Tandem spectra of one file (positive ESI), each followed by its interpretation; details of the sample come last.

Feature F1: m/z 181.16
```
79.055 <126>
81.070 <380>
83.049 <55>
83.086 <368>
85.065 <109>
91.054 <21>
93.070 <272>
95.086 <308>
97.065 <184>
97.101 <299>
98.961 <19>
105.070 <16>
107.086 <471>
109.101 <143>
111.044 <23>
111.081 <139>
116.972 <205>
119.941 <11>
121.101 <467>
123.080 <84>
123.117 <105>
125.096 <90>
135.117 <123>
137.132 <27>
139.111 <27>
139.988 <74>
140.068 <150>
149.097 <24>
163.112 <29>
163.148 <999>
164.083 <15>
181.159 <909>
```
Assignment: Fragments with one fitting formula: 163.148 C12H19+, 135.117 C10H15+, 125.096 C8H13O+, 123.117 C9H15+, 123.080 C8H11O+, 121.101 C9H13+, 111.081 C7H11O+, 109.101 C8H13+, 107.086 C8H11+, 97.101 C7H13+, 97.065 C6H9O+, 95.086 C7H11+, 93.070 C7H9+, 85.065 C5H9O+, 83.086 C6H11+, 83.049 C5H7O+, 81.070 C6H9+, 79.055 C6H7+. No formula scored well. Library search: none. It comes off at 9.8 min.

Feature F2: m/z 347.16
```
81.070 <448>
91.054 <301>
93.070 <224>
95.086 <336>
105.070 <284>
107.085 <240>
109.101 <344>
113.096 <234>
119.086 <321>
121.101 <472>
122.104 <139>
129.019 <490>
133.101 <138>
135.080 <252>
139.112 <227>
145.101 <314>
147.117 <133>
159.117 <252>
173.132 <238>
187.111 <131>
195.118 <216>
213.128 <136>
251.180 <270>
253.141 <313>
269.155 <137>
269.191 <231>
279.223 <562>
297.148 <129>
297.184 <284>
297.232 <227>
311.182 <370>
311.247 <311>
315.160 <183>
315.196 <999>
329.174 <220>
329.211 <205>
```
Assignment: Fragments with one fitting formula: 173.132 C13H17+, 159.117 C12H15+, 147.117 C11H15+, 145.101 C11H13+, 139.112 C9H15O+, 135.080 C9H11O+, 133.101 C10H13+, 129.019 C5H5O4+, 121.101 C9H13+, 119.086 C9H11+, 113.096 C7H13O+, 109.101 C8H13+, 107.085 C8H11+, 105.070 C8H9+, 95.086 C7H11+, 93.070 C7H9+, 91.054 C7H7+, 81.070 C6H9+. No formula scored well. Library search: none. It comes off at 9.6 min.

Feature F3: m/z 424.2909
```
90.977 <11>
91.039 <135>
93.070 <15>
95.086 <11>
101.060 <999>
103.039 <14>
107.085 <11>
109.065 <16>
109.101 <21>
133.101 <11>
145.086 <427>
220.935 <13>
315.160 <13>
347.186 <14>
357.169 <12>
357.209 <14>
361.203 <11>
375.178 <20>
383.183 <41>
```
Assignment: Fragments with one fitting formula: 145.086 C7H13O3+, 101.060 C5H9O2+, 91.039 C3H7O3+. No formula scored well. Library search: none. It comes off at 9.5 min.

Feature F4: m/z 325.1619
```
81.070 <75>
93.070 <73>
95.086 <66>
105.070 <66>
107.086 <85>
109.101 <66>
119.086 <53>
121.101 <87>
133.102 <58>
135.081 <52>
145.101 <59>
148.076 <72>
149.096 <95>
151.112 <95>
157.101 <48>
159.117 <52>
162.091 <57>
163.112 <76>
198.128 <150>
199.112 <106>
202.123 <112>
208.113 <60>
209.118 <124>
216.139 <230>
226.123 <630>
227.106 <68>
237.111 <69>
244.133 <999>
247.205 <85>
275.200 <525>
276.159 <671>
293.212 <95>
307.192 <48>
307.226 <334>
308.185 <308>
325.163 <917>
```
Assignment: Fragments with one fitting formula: 163.112 C11H15O+, 159.117 C12H15+, 151.112 C10H15O+, 149.096 C10H13O+, 145.101 C11H13+, 135.081 C9H11O+, 133.102 C10H13+, 121.101 C9H13+, 119.086 C9H11+, 109.101 C8H13+, 107.086 C8H11+, 105.070 C8H9+, 95.086 C7H11+, 93.070 C7H9+, 81.070 C6H9+. No formula scored well. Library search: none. It comes off at 9.7 min.

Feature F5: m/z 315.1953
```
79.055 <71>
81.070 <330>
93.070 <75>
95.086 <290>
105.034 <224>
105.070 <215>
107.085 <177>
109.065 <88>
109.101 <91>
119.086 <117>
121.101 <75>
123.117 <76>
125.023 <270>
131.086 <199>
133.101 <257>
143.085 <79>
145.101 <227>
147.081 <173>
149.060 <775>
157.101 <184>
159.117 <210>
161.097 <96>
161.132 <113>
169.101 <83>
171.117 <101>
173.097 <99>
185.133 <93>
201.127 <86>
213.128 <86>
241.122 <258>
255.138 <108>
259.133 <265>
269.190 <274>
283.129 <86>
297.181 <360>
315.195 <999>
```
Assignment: Fragments with one fitting formula: 171.117 C13H15+, 169.101 C13H13+, 161.132 C12H17+, 159.117 C12H15+, 157.101 C12H13+, 145.101 C11H13+, 143.085 C11H11+, 133.101 C10H13+, 131.086 C10H11+, 125.023 C6H5O3+, 123.117 C9H15+, 121.101 C9H13+, 119.086 C9H11+, 109.101 C8H13+, 109.065 C7H9O+, 107.085 C8H11+, 105.070 C8H9+, 95.086 C7H11+, 93.070 C7H9+, 81.070 C6H9+, 79.055 C6H7+. No formula scored well. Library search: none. It comes off at 9.6 min.

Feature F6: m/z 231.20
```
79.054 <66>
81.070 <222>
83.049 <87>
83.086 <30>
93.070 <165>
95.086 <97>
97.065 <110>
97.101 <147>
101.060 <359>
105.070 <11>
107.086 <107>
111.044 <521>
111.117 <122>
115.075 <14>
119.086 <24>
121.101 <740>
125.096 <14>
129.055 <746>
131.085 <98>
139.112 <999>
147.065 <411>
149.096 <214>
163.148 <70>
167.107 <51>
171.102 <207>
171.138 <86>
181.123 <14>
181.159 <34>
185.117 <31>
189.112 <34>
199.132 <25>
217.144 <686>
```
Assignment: Fragments with one fitting formula: 163.148 C12H19+. No formula scored well. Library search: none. It comes off at 9.8 min.

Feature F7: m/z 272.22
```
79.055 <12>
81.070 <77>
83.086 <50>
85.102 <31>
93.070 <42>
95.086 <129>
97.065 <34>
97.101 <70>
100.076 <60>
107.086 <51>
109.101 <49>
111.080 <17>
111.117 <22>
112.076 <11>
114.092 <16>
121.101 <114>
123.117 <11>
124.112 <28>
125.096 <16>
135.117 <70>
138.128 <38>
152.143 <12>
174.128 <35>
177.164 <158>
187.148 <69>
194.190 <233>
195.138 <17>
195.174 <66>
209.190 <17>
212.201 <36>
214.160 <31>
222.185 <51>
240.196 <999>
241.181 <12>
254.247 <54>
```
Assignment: No formula scored well. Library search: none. It comes off at 9.7 min.

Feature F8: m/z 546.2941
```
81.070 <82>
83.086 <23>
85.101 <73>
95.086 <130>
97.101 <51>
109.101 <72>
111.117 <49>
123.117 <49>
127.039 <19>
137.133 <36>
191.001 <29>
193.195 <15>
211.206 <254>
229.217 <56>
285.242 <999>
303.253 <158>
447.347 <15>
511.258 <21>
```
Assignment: Fragments with one fitting formula: 109.101 C8H13+, 97.101 C7H13+, 95.086 C7H11+, 85.101 C6H13+, 81.070 C6H9+. No formula scored well. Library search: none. It comes off at 9.8 min.

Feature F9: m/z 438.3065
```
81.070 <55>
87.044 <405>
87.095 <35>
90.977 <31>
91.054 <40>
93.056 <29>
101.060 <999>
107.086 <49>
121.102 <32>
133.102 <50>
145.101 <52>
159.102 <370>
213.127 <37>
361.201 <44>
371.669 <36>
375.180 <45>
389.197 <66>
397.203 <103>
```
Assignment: Fragments with one fitting formula: 159.102 C8H15O3+, 145.101 C11H13+, 101.060 C5H9O2+, 87.044 C4H7O2+, 81.070 C6H9+. No formula scored well. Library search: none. It comes off at 9.7 min.

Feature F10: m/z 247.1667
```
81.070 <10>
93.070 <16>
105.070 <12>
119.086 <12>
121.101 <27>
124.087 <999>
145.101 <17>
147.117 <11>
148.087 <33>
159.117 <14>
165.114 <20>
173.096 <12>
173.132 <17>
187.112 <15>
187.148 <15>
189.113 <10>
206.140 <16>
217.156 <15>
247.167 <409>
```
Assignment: Possibly a dimer of the ion at 124.087. Fragments with one fitting formula: 124.087 C6H10N3+. No formula scored well. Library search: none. It comes off at 9.7 min.

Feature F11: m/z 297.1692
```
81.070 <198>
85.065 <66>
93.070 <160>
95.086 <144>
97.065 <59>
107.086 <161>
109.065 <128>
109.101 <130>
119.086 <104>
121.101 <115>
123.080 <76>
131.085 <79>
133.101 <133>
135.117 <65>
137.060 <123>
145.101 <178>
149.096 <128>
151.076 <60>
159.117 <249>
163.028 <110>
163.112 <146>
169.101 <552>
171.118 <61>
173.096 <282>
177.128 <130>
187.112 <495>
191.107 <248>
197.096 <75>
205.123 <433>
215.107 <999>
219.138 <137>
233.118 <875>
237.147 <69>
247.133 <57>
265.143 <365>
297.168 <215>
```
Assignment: Fragments with one fitting formula: 171.118 C13H15+, 169.101 C13H13+, 163.112 C11H15O+, 159.117 C12H15+, 151.076 C9H11O2+, 149.096 C10H13O+, 145.101 C11H13+, 135.117 C10H15+, 133.101 C10H13+, 131.085 C10H11+, 123.080 C8H11O+, 121.101 C9H13+, 119.086 C9H11+, 109.101 C8H13+, 109.065 C7H9O+, 107.086 C8H11+, 97.065 C6H9O+, 95.086 C7H11+, 93.070 C7H9+, 85.065 C5H9O+, 81.070 C6H9+. No formula scored well. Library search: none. It comes off at 9.5 min.

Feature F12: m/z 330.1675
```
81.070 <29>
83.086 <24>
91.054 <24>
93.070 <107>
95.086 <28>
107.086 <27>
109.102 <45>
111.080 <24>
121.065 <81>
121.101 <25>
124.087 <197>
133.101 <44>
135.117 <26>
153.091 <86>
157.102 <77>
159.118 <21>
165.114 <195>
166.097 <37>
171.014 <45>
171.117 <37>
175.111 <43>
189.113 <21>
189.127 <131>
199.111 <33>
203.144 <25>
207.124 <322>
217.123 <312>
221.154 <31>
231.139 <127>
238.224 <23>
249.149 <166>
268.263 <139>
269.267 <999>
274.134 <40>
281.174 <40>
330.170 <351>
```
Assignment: Fragments with one fitting formula: 157.102 C12H13+, 124.087 C6H10N3+, 121.065 C8H9O+, 93.070 C7H9+. No formula scored well. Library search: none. It comes off at 9.8 min.

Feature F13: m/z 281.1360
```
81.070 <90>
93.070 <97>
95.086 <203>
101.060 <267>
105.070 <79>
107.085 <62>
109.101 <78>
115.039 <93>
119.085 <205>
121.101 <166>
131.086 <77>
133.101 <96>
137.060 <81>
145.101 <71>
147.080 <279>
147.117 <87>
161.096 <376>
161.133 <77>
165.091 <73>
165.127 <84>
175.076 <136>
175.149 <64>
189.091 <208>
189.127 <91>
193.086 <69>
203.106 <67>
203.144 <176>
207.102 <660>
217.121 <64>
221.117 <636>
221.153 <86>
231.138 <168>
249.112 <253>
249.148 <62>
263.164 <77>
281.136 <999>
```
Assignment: Fragments with one fitting formula: 165.127 C11H17O+, 145.101 C11H13+, 131.086 C10H11+, 121.101 C9H13+, 119.085 C9H11+, 115.039 C5H7O3+, 109.101 C8H13+, 107.085 C8H11+, 105.070 C8H9+, 101.060 C5H9O2+, 95.086 C7H11+, 93.070 C7H9+, 81.070 C6H9+. No formula scored well. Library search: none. It comes off at 9.4 min.

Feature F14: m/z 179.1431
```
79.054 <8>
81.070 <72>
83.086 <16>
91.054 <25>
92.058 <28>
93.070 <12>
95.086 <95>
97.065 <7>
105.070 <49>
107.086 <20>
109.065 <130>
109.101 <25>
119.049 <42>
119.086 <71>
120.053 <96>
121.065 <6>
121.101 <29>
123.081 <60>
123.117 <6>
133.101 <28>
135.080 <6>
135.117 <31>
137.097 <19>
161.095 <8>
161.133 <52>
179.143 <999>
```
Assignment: Fragments with one fitting formula: 161.133 C12H17+, 137.097 C9H13O+, 135.117 C10H15+, 133.101 C10H13+, 123.081 C8H11O+, 121.101 C9H13+, 119.086 C9H11+, 109.101 C8H13+, 109.065 C7H9O+, 107.086 C8H11+, 105.070 C8H9+, 97.065 C6H9O+, 95.086 C7H11+, 93.070 C7H9+, 91.054 C7H7+, 83.086 C6H11+, 81.070 C6H9+, 79.054 C6H7+. No formula scored well. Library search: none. It comes off at 9.5 min.

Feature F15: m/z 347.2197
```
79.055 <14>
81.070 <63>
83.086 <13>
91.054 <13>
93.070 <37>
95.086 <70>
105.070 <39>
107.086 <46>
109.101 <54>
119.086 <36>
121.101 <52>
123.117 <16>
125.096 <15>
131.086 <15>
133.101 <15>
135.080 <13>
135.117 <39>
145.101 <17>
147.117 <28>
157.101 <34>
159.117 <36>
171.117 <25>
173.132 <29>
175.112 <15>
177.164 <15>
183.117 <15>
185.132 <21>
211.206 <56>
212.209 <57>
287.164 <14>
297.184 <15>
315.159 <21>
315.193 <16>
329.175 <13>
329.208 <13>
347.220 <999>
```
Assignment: Fragments with one fitting formula: 173.132 C13H17+, 171.117 C13H15+, 147.117 C11H15+, 145.101 C11H13+, 135.117 C10H15+, 133.101 C10H13+, 131.086 C10H11+, 125.096 C8H13O+, 123.117 C9H15+, 121.101 C9H13+, 119.086 C9H11+, 109.101 C8H13+, 107.086 C8H11+, 105.070 C8H9+, 95.086 C7H11+, 93.070 C7H9+, 91.054 C7H7+, 83.086 C6H11+, 81.070 C6H9+, 79.055 C6H7+. No formula scored well. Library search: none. It comes off at 9.8 min.

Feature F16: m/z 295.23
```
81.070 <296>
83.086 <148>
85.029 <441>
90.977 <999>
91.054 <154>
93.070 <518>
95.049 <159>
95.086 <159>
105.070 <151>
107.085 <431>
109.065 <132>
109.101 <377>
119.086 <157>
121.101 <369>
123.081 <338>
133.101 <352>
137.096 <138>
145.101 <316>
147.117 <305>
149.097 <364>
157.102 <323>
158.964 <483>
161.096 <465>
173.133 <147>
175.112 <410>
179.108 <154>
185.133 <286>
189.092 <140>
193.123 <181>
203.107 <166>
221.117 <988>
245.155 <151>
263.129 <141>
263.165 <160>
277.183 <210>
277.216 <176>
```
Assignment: Fragments with one fitting formula: 95.086 C7H11+, 95.049 C6H7O+, 93.070 C7H9+, 91.054 C7H7+, 85.029 C4H5O2+, 83.086 C6H11+, 81.070 C6H9+. No formula scored well. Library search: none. It comes off at 9.7 min.

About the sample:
Source given for the study: environmental samples
MS platform: Q Exactive
Study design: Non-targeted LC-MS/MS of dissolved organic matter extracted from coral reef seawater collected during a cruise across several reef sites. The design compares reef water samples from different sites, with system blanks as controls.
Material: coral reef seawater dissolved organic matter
Extract: PPL solid phase extraction
Setting: coral reef
Dataset: Coral Reef DOM - HRAMP
Tags: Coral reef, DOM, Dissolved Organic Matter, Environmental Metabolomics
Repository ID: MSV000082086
